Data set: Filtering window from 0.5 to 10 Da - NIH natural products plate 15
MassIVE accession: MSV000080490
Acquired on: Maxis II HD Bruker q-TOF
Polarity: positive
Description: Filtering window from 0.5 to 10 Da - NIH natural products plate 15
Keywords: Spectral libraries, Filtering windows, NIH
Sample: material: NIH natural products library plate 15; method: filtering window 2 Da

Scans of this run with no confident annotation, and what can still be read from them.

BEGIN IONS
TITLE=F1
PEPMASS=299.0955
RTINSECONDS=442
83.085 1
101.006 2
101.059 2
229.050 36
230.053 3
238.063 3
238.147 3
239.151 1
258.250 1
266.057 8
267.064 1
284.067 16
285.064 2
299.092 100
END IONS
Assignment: Best ion formula, uncertain: C17H15O5+.
Assigned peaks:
  m/z 101.059 C5H9O2+ (loss of C12H6O3)
  m/z 229.050 C13H9O4+ (loss of C4H6O)
  m/z 299.092 C17H15O5+ precursor

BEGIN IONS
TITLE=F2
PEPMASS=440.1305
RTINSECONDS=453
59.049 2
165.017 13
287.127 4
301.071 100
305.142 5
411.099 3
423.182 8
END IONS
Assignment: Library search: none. Ranked ion formulas (unconfirmed): C22H22N3O5S+ (score 0.19, explains 85%); C16H23N3NaO10+ (score 0.17, explains 78%).

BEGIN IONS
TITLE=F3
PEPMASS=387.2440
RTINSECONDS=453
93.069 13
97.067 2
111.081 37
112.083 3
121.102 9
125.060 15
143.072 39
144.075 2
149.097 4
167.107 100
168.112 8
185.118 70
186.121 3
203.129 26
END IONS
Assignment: [M+H]+ of C20H34O7, probably CC(O)CC1CCC(C(C)C(=O)OC(C)CC2CCC(C(C)C(=O)O)O2)O1.
Assigned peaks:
  m/z 93.069 C7H9+
  m/z 111.081 C7H11O+
  m/z 121.102 C9H13+
  m/z 125.060 C7H9O2+
  m/z 143.072 C7H11O3+ (piece *C1CCC(C(C)C(=O)O)O1)
  m/z 149.097 C10H13O+
  m/z 167.107 C10H15O2+
  m/z 185.118 C10H17O3+
  m/z 203.129 C10H19O4+ (loss of C10H16O3)
Candidates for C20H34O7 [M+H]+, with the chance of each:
  CC(O)CC1CCC(C(C)C(=O)OC(C)CC2CCC(C(C)C(=O)O)O2)O1 (0.76)
  none of these (0.24)

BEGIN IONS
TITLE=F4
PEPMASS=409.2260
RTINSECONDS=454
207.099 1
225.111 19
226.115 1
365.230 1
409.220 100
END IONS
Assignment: [M+Na]+ of C20H34O7; probably CC(O)CC1CCC(C(C)C(=O)OC(C)CC2CCC(C(C)C(=O)O)O2)O1 or a near isomer. Class: Carboxylic acids and derivatives.
Assigned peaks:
  m/z 207.099 C10H16NaO3+
  m/z 365.230 C19H34NaO5+ (loss of CO2)
  m/z 409.220 C20H34NaO7+ precursor
Candidates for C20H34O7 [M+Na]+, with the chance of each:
  CC(O)CC1CCC(C(C)C(=O)OC(C)CC2CCC(C(C)C(=O)O)O2)O1 (0.43)
  none of these (0.57)

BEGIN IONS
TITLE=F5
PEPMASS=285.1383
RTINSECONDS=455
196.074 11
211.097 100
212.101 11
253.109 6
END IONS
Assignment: Reads as calcium adduct ion (CaC13H25O4+). A better scan would help confirm this.

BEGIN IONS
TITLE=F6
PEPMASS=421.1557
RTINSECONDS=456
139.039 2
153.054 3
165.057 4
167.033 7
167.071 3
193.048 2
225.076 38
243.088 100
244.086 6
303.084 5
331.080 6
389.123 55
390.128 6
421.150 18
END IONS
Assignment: [M+H]+ of C21H24O9, probably COC(=O)c1cc(OC)cc(OC)c1C(=O)c1coc(CC(C)OC)c(OC)c1=O. Class: Organooxygen compounds.
Assigned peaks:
  m/z 167.033 C8H7O4+
  m/z 225.076 C11H13O5+ (loss of C10H12O4)
  m/z 243.088 C11H15O6+ (loss of C10H10O3)
  m/z 331.080 C17H15O7+ (loss of C4H10O2)
  m/z 389.123 C20H21O8+ (loss of CH4O)
  m/z 421.150 C21H25O9+ precursor
Candidates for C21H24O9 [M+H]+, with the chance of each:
  COC(=O)c1cc(OC)cc(OC)c1C(=O)c1coc(CC(C)OC)c(OC)c1=O (0.89)
  none of these (0.11)

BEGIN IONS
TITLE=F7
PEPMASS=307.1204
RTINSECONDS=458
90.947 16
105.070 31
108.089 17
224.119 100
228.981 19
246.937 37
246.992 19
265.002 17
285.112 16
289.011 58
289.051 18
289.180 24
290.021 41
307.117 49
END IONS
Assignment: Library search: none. No confident formula. By mass alone: 105.070 C8H9+.

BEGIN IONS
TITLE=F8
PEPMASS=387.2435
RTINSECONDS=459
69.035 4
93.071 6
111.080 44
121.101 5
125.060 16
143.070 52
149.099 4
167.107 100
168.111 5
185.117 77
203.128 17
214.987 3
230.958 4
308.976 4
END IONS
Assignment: [M+H]+ of C20H34O7, probably CC(O)CC1CCC(C(C)C(=O)OC(C)CC2CCC(C(C)C(=O)O)O2)O1. Class: Carboxylic acids and derivatives.
Assigned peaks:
  m/z 93.071 C7H9+
  m/z 111.080 C7H11O+
  m/z 121.101 C9H13+
  m/z 125.060 C7H9O2+
  m/z 143.070 C7H11O3+ (piece *C1CCC(C(C)C(=O)O)O1)
  m/z 167.107 C10H15O2+
  m/z 185.117 C10H17O3+
  m/z 203.128 C10H19O4+ (loss of C10H16O3)
Candidates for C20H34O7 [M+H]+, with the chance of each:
  CC(O)CC1CCC(C(C)C(=O)OC(C)CC2CCC(C(C)C(=O)O)O2)O1 (0.76)
  none of these (0.24)

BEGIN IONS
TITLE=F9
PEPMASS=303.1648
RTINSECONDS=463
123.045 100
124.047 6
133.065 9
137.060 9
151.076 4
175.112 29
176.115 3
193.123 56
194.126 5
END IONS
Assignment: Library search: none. Ranked ion formulas (unconfirmed): C15H27O4S+ (score 0.28, explains 84%).

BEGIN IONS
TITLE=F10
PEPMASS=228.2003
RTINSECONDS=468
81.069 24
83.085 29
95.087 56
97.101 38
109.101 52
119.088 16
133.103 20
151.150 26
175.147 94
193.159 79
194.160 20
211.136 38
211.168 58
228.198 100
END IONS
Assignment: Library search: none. No confident formula.

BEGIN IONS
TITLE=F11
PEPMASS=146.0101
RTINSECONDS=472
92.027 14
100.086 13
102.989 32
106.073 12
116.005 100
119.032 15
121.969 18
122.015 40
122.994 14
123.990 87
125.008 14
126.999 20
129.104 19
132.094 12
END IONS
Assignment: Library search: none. No confident formula.

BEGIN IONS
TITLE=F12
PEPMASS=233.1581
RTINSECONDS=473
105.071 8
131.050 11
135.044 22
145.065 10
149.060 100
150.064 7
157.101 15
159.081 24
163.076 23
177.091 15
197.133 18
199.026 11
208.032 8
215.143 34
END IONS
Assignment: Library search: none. No confident formula.

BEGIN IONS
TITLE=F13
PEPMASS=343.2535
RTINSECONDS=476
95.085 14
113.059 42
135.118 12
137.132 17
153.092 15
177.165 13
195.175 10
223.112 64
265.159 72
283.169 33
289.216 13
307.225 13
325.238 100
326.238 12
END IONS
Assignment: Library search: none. No confident formula. By mass alone: 135.118 C10H15+.

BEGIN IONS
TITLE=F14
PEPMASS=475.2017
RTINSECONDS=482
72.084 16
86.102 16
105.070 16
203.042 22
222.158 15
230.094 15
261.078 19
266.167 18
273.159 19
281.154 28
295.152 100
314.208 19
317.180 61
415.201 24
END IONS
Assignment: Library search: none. No confident formula. By mass alone: 105.070 C8H9+.

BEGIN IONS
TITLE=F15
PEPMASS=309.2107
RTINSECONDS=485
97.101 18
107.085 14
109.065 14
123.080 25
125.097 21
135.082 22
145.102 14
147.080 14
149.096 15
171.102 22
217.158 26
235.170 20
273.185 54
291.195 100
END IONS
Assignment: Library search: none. No confident formula. By mass alone: 145.102 C11H13+, 97.101 C7H13+.

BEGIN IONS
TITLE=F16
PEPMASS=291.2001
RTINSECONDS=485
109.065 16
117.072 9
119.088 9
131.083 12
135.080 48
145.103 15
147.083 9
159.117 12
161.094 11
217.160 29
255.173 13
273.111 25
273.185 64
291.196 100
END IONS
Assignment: Best ion formula, uncertain: C18H27O3+.
Assigned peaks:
  m/z 109.065 C7H9O+ (loss of C11H18O2)
  m/z 135.080 C9H11O+ (loss of C9H16O2)
  m/z 159.117 C12H15+ (loss of C6H12O3)
  m/z 217.160 C15H21O+ (loss of C3H6O2)
  m/z 255.173 C18H23O+ (loss of 2 H2O)
  m/z 273.185 C18H25O2+ (loss of H2O)
  m/z 291.196 C18H27O3+ precursor

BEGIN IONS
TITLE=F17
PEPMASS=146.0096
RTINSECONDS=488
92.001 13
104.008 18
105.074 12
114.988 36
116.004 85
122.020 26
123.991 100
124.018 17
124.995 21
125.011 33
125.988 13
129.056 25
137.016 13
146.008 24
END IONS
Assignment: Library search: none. No confident formula.

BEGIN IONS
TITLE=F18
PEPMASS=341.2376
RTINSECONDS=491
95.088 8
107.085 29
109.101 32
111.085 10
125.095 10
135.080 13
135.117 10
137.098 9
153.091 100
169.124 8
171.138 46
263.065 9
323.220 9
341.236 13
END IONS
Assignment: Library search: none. No confident formula. By mass alone: 109.101 C8H13+, 107.085 C8H11+.

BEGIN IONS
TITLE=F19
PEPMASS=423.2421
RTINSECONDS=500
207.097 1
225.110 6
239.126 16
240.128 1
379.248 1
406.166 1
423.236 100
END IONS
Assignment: [M+Na]+ of C21H36O7; best candidate, uncertain: Bonactin, CCC(O)CC1CCC(C(C)C(=O)OC(C)CC2CCC(C(C)C(=O)O)O2)O1. Class: Carboxylic acids and derivatives.
Assigned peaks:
  m/z 225.110 C10H18NaO4+ (loss of C11H18O3)
  m/z 239.126 C11H20NaO4+ (loss of C10H16O3)
  m/z 423.236 C21H36NaO7+ precursor
Candidates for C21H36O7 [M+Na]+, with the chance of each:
  Bonactin, CCC(O)CC1CCC(C(C)C(=O)OC(C)CC2CCC(C(C)C(=O)O)O2)O1 (0.61)
  homononactyl nonactate, CCC(CC1CCC(C(C)C(=O)O)O1)OC(=O)C(C)C1CCC(CC(C)O)O1 (0.12)
  Feigrisolide C, CCC(O)CC1CCC(O)C(C)C(=O)OC(C)CC2CCC(O2)C(C)C(=O)O1 (0.05)
  COC(=O)C(C)C1CCC(CC(C)OC(=O)C(C)C2CCC(CC(C)O)O2)O1 (in silico) (0.03)
  none of these (0.19)

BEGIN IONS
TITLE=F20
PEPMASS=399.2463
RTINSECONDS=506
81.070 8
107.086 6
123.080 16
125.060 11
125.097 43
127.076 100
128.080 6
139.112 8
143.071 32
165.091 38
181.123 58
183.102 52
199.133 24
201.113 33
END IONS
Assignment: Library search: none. No confident formula. By mass alone: 107.086 C8H11+, 81.070 C6H9+.

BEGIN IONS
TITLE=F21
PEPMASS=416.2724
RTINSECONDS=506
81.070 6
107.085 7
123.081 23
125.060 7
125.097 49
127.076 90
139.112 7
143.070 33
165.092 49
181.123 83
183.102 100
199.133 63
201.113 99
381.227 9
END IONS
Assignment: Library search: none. No confident formula. By mass alone: 81.070 C6H9+.

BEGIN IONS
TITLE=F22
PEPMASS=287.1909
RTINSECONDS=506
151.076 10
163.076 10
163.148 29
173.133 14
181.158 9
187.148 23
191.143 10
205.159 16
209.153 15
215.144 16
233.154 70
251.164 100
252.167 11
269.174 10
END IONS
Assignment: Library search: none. No confident formula.

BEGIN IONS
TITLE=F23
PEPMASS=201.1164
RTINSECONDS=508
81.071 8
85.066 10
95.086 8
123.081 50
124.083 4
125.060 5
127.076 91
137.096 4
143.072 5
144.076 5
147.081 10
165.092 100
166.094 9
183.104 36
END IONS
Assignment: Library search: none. No confident formula. Losses from the precursor: H2O to 183.104. By mass alone: 95.086 C7H11+, 81.071 C6H9+.

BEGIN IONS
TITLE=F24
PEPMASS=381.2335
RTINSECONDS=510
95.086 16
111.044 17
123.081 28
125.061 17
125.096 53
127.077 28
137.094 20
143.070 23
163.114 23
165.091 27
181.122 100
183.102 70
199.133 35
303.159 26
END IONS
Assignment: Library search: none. No confident formula. By mass alone: 127.077 C7H11O2+, 95.086 C7H11+.

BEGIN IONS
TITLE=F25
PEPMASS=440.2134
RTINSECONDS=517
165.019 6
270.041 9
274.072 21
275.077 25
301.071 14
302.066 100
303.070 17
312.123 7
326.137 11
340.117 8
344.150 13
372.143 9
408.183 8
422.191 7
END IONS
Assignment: Best ion formula, uncertain: C25H30NO6+.
Assigned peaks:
  m/z 165.019 C8H5O4+
  m/z 270.041 C14H8NO5+ (loss of C11H22O)
  m/z 274.072 C14H12NO5+ (loss of C11H18O)
  m/z 301.071 C16H13O6+ (loss of C9H17N)
  m/z 302.066 C15H12NO6+ (loss of C10H18)
  m/z 312.123 C18H18NO4+ (loss of C7H12O2)
  m/z 326.137 C19H20NO4+ (loss of C6H10O2)
  m/z 340.117 C19H18NO5+ (loss of C6H12O)
  m/z 344.150 C19H22NO5+ (loss of C6H8O)
  m/z 372.143 C20H22NO6+ (loss of C5H8)
  m/z 408.183 C24H26NO5+ (loss of CH4O)

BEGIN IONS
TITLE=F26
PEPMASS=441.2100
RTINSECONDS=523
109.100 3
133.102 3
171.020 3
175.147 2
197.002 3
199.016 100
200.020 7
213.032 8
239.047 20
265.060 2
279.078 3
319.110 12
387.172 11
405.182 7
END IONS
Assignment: Best ion formula, uncertain: C23H34ClO6+. A better scan would help confirm this.
Assigned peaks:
  m/z 199.016 C9H8ClO3+
  m/z 213.032 C10H10ClO3+
  m/z 239.047 C12H12ClO3+
  m/z 387.172 C23H28ClO3+ (loss of 3 H2O)
  m/z 405.182 C23H30ClO4+ (loss of 2 H2O)

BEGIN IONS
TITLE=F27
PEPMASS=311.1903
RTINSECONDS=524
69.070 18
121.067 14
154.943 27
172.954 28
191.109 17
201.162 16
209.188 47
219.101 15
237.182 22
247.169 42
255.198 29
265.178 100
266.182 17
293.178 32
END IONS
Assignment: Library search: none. No confident formula. Losses from the precursor: H2O to 293.178. By mass alone: 69.070 C5H9+.

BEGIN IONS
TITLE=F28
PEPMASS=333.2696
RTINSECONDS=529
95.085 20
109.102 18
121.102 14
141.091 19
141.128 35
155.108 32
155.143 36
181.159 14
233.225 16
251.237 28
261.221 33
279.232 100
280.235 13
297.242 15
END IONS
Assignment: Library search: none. No confident formula. By mass alone: 121.102 C9H13+, 109.102 C8H13+, 95.085 C7H11+.

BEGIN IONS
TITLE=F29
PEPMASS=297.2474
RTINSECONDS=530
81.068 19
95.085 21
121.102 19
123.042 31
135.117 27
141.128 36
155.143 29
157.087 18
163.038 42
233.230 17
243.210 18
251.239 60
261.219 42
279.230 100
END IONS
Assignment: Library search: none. No confident formula. Losses from the precursor: CH2O2 + H2O to 233.230.
